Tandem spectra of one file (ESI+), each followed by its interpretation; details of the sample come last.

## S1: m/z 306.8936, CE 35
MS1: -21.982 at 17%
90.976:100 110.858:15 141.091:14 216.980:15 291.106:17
Reads as inorganic or metal-containing ion. Confidence 0.65. RT = 9.7 min

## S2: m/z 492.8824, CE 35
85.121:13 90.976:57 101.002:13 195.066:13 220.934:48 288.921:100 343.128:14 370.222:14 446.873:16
Reads as inorganic or metal-containing ion. Confidence 0.80. RT = 9.7 min

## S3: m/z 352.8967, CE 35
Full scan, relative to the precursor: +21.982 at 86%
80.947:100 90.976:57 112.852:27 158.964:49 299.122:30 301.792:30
Reads as inorganic or metal-containing ion. Confidence 0.80. RT = 9.7 min

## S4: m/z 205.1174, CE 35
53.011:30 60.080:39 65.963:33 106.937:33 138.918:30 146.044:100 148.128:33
Composition C8H17N2O4+; not identified further. This scan alone may not settle the call. Much of the strong signal is not assigned to this ion. RT = 9.7 min

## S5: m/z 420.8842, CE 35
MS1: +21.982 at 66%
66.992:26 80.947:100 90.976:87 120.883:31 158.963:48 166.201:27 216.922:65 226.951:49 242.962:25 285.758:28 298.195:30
Reads as inorganic or metal-containing ion. Confidence 0.80. RT = 9.7 min

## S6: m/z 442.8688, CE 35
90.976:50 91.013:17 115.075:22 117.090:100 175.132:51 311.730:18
No confident match or formula. The spectrum may be mixed. RT = 9.7 min

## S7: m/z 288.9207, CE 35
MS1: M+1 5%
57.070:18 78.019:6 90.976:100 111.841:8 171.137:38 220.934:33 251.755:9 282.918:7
Unknown. RT = 9.7 min

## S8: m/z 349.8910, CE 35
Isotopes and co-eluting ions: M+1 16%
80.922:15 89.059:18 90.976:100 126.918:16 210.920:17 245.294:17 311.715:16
Reads as inorganic or metal-containing ion. Confidence 0.65. RT = 9.7 min

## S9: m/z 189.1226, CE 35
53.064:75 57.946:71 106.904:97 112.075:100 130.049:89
C8H17N2O3+; most likely C8H16N2O3 as [M+H]+. No structure assigned. Much of the strong signal is not assigned to this ion. RT = 9.7 min

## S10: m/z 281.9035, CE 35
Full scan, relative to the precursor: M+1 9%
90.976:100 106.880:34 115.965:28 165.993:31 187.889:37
Reads as inorganic or metal-containing ion. Confidence 0.65. RT = 9.7 min

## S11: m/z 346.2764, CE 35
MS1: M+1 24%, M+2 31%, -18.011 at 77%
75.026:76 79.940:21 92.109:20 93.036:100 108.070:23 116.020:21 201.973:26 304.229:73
Mass differences fit C3H6 to 304.229. Ranked ion formulas (unconfirmed): C19H40NO2S+ (score 0.08, explains 54%). RT = 9.7 min

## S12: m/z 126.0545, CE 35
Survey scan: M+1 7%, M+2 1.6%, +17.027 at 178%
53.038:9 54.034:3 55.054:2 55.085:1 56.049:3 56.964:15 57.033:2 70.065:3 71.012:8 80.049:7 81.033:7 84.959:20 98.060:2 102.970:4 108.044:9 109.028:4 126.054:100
C6H8NO2+; most likely C6H7NO2 as [M+H]+. No structure assigned. Confidence 0.80. RT = 9.7 min.
Structure candidates for C6H7NO2 [M+H]+, most likely first: 9% 7-methyl-4H-1,4-oxazepin-5-one, CC1=CC(=O)NC=CO1; 6% 2-methyl-4H-1,4-oxazepin-5-one, CC1=CNC(=O)C=CO1; 4% Cc1occc(=O)c1N (in silico); 3% 2-methyl-1,4-oxazepin-6-ol, CC1=CN=CC(O)=CO1; 3% Cc1c(N)occc1=O (in silico); 75% something else
Fragment ions: 126.054 precursor; 109.028 C6H5O2+ loss of NH3; 108.044 C6H6NO+ loss of H2O; 98.060 C5H8NO+ loss of CO; 81.033 C5H5O+ loss of CH3NO; 80.049 C5H6N+ loss of CH2O2; 71.012 C3H3O2+ loss of C3H5N; 70.065 C4H8N+ loss of C2O2; 57.033 C3H5O+ loss of C3H3NO; 56.049 C3H6N+ loss of C3H2O2; 55.054 C4H7+ loss of C2HNO2; 54.034 C3H4N+ loss of C3H4O2; 53.038 C4H5+ loss of C2H3NO2

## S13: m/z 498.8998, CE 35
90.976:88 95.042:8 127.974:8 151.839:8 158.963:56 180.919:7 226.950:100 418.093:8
Likely salt cluster ion: C7H3O10F6Na6+. Confidence 0.96. RT = 9.7 min

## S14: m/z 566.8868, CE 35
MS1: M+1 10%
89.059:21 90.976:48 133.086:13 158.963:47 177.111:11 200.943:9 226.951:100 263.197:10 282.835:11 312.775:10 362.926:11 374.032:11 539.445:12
Reads as inorganic or metal-containing ion. Confidence 0.80. RT = 9.7 min

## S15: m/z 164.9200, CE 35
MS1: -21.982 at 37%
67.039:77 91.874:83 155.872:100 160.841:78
Reads as inorganic or metal-containing ion. Confidence 0.65. RT = 9.7 min

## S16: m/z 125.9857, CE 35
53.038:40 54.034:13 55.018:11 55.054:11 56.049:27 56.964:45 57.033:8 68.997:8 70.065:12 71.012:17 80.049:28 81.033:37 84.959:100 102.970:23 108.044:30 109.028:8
No annotation. The spectrum may be mixed. RT = 9.7 min

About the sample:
Organism: Homo sapiens
Mass spectrometer: Obitrap ID-X Tribrid
Method: HILIC, positive ESI, metabolomics
Material: tibial bone
Time: 219 days post-mortem
Clinical group: deceased body donor
Decomposition stage: Skeletonised
Title: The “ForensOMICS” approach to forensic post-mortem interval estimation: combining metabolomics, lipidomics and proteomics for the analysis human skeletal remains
